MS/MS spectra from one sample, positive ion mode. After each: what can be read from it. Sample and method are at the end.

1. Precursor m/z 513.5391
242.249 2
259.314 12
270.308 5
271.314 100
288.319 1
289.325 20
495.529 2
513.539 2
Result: Reads as inorganic or metal-containing ion. This scan alone may not settle the call. Estimated probability 0.78. It comes off at 1197 s.

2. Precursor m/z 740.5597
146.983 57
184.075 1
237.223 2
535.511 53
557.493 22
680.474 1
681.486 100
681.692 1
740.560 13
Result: Tentatively the lipid PC O-32:1 (C40H80NO7P, [M+Na]+). Estimated probability 0.55. It comes off at 1199 s.
Fragment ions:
- 740.560: C40H80NNaO7P+ precursor
- 681.486: C37H71NaO7P+ loss of C3H9N
- 557.493: C35H66NaO3+
- 535.511: C35H67O3+
- 146.983: C2H5NaO4P+

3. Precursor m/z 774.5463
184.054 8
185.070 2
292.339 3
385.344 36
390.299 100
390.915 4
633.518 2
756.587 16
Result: Ion formula probably C45H77NO7P+. This scan alone may not settle the call. It comes off at 1201 s.

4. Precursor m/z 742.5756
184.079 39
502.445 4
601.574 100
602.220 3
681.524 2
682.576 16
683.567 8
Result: Tentatively the lipid PC O-34:3 (C42H80NO7P, [M+H]+). This scan alone may not settle the call. Estimated probability 0.58. It comes off at 1207 s.

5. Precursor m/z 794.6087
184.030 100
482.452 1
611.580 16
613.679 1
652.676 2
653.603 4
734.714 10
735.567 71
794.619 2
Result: Probably PC 38:3, C46H86NO8P, as [M+H-H2O]+. This scan alone may not settle the call. Estimated probability 0.76. It comes off at 1214 s.
Fragment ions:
- 794.619: C46H85NO7P+ precursor
- 653.603: C41H82O3P+
- 611.580: C42H75O2+
- 184.030: C8H9O3P+•

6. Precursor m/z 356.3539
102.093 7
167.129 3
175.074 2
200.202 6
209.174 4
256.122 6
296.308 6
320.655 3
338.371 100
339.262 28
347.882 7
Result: Ion formula C22H46NO2+; adduct and structure open. Some main peaks are unassigned, so the spectrum may be mixed. It comes off at 1214 s.

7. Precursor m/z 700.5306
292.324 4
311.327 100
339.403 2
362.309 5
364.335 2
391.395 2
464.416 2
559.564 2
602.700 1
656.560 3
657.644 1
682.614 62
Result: Ion formula probably C39H75NO7P+. Some main peaks are unassigned, so the spectrum may be mixed. It comes off at 1217 s.

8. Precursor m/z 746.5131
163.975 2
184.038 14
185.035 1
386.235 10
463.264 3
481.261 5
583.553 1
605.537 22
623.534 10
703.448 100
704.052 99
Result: Ion formula probably C41H74NNaO7P+. This scan alone may not settle the call. It comes off at 1218 s.

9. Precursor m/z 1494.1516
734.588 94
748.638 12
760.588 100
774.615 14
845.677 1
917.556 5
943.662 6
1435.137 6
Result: Ion formula probably C80H164N2NaO16P2+. Another ion of the same compound would help confirm this. Some main peaks are unassigned, so the spectrum may be mixed. It comes off at 1229 s.

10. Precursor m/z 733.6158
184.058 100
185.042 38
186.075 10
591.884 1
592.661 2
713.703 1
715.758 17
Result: Ion formula probably C41H84N2O6P+. What was isolated is the M+2 isotope of that ion. It comes off at 1235 s.

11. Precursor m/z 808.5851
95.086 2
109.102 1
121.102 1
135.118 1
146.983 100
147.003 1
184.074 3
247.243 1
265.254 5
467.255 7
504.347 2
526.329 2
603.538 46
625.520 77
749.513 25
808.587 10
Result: Ion formula C44H84NNaO8P+; adduct and structure open. Class: Glycerophospholipids. Estimated probability 0.95. It comes off at 1245 s.
Fragment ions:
- 808.587: C44H84NNaO8P+ precursor
- 749.513: C41H75NaO8P+ loss of C3H9N
- 603.538: C39H71O4+
- 467.255: C23H41NaO6P+
- 265.254: C18H33O+
- 146.983: C2H5NaO4P+

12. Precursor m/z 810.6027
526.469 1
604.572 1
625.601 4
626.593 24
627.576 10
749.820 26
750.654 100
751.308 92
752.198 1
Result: Ion formula probably C46H85NO8P+. This scan alone may not settle the call. Some main peaks are unassigned, so the spectrum may be mixed. It comes off at 1249 s.

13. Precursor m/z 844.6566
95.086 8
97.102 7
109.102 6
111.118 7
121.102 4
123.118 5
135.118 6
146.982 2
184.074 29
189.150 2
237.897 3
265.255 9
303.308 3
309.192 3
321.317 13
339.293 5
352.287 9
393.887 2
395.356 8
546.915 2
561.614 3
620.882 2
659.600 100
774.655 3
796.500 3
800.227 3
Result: Fragments with one fitting formula: 135.118 C10H15+, 123.118 C9H15+, 111.118 C8H15+, 97.102 C7H13+, 95.086 C7H11+. Formula: undetermined. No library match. It comes off at 1255 s.

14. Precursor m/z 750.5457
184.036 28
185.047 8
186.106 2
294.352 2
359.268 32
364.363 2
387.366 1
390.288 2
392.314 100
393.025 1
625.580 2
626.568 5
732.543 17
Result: Ion formula probably C43H77NO7P+. This scan alone may not settle the call. It comes off at 1259 s.

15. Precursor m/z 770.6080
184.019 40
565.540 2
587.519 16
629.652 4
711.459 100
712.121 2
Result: Ion formula probably C44H85NO7P+. Some main peaks are unassigned, so the spectrum may be mixed. It comes off at 1260 s.

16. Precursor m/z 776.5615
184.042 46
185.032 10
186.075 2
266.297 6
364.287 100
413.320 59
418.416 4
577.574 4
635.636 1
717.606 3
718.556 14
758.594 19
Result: Ion formula probably C45H79NO7P+. It comes off at 1262 s.
Fragment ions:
- 718.556: C43H77NO5P+ loss of C2H2O2
- 413.320: C24H46O3P+
- 364.287: C22H38NO3+

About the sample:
Species: Homo sapiens
MS platform: LTQ Orbitrap Velos
Study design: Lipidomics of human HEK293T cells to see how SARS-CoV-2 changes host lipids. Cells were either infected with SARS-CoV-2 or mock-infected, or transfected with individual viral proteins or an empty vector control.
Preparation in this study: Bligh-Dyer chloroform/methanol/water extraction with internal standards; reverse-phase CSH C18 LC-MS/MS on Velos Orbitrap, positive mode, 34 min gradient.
Strain: HEK293T
Treatment: viral protein orf7b plasmid
Time: 48 h
Material: cells
Project: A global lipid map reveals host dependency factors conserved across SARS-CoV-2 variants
